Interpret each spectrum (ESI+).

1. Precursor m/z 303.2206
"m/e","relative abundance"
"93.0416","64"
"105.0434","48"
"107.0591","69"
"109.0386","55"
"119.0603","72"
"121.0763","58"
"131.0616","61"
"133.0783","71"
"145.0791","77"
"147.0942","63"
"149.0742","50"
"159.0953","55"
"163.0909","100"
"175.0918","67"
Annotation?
No confident formula. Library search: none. Retention 154 s.

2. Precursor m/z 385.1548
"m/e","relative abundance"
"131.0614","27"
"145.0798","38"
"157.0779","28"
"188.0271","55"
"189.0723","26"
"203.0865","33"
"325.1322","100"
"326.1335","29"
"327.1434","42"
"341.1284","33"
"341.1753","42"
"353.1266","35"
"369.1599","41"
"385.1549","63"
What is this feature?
Neutral losses: C2H4O2 to 325.1322. No confident formula. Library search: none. Retention 155 s.

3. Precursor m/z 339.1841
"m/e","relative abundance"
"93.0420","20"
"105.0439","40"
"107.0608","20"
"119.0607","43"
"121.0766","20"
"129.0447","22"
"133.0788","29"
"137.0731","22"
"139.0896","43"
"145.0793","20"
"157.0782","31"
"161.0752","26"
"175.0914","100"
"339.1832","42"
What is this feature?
Small ions: 129.0447 C8H5N2+, 119.0607 C7H7N2+, 107.0608 C6H7N2+. No confident formula. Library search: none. Retention 158 s.

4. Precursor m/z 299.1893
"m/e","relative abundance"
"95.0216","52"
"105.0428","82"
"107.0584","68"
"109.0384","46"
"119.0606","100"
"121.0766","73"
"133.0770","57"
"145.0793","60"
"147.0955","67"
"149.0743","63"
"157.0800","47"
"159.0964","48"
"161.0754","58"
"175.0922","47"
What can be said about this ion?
No confident formula. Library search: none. Retention 163 s.

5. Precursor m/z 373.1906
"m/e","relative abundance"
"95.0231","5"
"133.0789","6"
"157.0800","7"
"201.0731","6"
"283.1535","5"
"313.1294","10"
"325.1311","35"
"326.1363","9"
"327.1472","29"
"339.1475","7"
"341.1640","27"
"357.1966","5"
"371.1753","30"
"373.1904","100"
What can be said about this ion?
Neutral losses: CH4O to 341.1640, C2H6O to 327.1472. No confident formula. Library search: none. Retention 164 s.

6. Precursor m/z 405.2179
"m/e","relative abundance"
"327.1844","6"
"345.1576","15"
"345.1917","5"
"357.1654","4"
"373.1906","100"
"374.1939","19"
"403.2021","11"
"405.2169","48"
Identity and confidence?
Neutral losses: CH4O to 373.1906. Tentative formulas, best first: C25H29N2O3+ (score 0.25, explains 39%). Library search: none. Retention 164 s.

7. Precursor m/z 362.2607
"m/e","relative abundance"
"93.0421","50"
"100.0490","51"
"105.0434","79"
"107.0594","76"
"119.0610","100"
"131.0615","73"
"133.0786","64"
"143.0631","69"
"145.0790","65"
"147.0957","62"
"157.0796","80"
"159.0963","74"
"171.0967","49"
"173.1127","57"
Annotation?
Small ions: 119.0610 C7H7N2+. No confident formula. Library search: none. Retention 165 s.

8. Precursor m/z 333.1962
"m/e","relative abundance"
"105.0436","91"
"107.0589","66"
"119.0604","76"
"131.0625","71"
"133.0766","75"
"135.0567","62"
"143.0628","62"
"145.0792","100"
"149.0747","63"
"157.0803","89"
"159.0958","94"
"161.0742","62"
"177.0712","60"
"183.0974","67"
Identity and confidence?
Small ions: 119.0604 C7H7N2+. No confident formula. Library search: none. Retention 166 s.

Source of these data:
Organism: Sarcophyton glaucum
MS platform: maXis
Setting: Neco Channel
Latitude and longitude as deposited: 7.21 N, 134.38 E
Material: soft coral crude extract
Method: C18 reverse phase, ESI positive, maXis
Strain: S. glaucum clade D
Extract: dichloromethane-methanol (1:1)
Dataset: Sarcophyton coral samples from Palau
MassIVE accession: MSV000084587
